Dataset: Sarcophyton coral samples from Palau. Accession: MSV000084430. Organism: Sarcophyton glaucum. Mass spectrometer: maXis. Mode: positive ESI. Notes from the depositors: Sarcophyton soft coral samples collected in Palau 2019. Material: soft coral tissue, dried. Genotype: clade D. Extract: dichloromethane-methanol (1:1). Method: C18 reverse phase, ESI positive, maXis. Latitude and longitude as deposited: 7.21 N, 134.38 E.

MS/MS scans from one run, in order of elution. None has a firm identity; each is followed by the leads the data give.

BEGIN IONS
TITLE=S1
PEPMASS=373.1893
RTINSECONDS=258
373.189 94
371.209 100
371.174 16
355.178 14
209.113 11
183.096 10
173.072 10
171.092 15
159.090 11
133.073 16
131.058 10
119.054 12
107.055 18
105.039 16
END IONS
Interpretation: Losses from the precursor: H2O to 355.178.

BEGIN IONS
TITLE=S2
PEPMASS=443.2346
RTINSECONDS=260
443.236 47 precursor
384.215 24
383.211 100 C26H27N2O+ (loss of C2H4O2)
357.163 13
323.187 12
199.128 10
197.111 9
183.096 10
159.093 11
157.075 11
145.074 14
131.057 10
105.038 23
93.038 9
END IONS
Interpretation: Best ion formula, uncertain: C28H31N2O3+. A better scan would help confirm this.

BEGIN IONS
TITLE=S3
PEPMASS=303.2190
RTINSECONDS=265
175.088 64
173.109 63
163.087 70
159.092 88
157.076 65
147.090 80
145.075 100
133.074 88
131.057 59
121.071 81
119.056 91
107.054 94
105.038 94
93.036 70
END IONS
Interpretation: No confident match or formula.

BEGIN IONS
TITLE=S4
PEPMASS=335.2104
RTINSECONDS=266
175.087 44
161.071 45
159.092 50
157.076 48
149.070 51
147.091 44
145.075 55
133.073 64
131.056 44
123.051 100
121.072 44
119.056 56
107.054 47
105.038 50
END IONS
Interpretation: Unknown.

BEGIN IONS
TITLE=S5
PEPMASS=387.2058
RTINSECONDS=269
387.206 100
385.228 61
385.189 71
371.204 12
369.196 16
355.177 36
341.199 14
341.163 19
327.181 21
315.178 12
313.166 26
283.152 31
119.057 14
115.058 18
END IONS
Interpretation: Losses from the precursor: CH2O2 to 341.199, C2H6O to 341.163.

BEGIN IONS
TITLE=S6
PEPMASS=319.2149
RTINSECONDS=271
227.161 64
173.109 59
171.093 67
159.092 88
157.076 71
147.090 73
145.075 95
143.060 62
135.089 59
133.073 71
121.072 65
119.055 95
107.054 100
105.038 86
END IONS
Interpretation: By mass alone: 143.060 C9H7N2+.

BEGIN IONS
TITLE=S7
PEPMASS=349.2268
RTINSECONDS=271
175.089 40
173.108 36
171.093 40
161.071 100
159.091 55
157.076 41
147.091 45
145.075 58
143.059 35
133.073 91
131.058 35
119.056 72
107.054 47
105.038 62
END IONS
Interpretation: Unknown.

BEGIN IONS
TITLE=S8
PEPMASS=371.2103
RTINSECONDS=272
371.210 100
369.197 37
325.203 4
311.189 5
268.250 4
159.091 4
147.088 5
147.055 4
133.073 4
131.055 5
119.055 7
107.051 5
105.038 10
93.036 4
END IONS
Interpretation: Losses from the precursor: CH2O2 to 325.203, C2H4O2 to 311.189.

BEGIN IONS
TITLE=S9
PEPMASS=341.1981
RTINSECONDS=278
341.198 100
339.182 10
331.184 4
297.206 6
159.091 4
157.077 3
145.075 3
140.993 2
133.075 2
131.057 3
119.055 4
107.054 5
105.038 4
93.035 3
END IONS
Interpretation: No annotation.

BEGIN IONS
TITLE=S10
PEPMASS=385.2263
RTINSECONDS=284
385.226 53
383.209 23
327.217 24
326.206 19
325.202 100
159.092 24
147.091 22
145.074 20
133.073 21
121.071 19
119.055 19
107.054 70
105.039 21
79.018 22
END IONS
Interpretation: By mass alone: 79.018 C5H3O+.

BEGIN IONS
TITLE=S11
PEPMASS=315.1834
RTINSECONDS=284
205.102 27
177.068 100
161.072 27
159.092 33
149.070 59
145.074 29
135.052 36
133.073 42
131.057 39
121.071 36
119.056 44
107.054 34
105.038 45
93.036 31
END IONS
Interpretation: Not annotated.

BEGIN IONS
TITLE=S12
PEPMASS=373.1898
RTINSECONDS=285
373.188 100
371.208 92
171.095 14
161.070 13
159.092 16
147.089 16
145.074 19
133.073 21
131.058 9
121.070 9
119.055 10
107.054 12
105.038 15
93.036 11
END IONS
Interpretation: No confident match or formula.

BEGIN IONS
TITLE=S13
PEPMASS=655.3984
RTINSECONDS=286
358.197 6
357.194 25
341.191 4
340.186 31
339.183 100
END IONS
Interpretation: Composition C40H56NaO6+; not identified further.

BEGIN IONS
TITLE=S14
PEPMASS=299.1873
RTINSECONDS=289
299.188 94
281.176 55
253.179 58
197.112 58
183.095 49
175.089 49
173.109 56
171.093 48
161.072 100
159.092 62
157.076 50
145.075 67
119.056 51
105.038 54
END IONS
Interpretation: Losses from the precursor: H2O to 281.176.

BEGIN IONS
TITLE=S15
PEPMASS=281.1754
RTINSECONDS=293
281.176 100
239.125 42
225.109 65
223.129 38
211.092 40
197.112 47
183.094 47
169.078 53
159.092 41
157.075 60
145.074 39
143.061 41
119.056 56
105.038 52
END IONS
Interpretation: Best ion formula, uncertain: C16H25O4+. The call may need more than this one scan. Much of the strong signal is not assigned to this ion.

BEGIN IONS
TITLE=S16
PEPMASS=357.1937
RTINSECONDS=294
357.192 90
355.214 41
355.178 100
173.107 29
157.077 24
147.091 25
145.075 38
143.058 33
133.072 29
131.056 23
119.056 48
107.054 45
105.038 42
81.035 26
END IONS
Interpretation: Not annotated.

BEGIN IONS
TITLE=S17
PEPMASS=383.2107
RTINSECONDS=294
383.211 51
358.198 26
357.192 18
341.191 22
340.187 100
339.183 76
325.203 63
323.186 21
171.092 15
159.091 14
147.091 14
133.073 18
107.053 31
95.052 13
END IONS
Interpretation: No confident match or formula.

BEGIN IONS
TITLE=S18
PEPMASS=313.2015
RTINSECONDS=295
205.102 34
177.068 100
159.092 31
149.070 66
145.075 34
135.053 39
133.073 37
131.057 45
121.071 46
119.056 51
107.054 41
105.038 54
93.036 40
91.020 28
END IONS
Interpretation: No confident match or formula.

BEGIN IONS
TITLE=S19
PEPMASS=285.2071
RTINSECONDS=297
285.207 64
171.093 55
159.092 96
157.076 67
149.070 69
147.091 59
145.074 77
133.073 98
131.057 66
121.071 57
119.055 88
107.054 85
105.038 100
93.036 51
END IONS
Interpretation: No confident match or formula.

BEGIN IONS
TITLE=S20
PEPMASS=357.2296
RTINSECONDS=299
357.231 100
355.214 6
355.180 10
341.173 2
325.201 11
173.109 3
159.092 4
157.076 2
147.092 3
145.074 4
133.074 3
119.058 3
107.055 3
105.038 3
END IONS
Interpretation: Unassigned.

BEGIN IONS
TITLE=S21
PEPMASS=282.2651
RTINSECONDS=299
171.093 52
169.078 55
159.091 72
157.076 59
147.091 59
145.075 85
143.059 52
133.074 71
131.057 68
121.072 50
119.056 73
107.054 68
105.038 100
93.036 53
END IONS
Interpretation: No confident match or formula.

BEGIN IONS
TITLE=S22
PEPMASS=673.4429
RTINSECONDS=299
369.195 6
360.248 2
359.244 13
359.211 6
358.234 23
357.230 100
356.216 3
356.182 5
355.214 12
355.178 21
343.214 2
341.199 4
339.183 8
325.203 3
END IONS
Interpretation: Ranked ion formulas (unconfirmed): C38H61N2O8+ (score 0.13, explains 94%).

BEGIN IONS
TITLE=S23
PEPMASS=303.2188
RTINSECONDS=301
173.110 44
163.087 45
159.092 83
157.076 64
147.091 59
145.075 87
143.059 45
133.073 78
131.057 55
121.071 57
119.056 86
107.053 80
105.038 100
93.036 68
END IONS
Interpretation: No confident match or formula.

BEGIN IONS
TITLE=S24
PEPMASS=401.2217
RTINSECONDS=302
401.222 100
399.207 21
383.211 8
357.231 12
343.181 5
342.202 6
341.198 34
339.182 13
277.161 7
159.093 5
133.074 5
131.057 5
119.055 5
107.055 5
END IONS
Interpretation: Losses from the precursor: H2O to 383.211, CO2 to 357.231.

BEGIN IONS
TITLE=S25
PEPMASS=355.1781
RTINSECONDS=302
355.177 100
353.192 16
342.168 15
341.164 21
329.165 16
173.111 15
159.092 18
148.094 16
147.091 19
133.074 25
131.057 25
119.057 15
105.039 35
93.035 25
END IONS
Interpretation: Unknown.

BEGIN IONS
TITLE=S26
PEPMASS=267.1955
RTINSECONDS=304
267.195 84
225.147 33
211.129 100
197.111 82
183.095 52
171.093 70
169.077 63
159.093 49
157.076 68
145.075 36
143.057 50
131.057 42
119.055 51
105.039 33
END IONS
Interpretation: Losses from the precursor: C3H6 to 225.147.

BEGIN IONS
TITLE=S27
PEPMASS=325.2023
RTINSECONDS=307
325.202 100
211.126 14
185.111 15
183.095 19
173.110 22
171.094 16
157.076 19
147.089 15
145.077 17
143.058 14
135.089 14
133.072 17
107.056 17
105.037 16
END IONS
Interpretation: No confident match or formula.

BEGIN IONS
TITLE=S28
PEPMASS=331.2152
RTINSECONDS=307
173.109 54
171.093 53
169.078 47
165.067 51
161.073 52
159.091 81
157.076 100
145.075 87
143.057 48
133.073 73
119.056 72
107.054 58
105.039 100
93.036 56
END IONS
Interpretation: Not annotated.

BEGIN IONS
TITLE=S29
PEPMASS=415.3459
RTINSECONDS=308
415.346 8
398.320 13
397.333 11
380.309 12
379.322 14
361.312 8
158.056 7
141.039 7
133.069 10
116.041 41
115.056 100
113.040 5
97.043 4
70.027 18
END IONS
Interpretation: Losses from the precursor: H2O to 397.333, H2O + NH3 to 380.309.
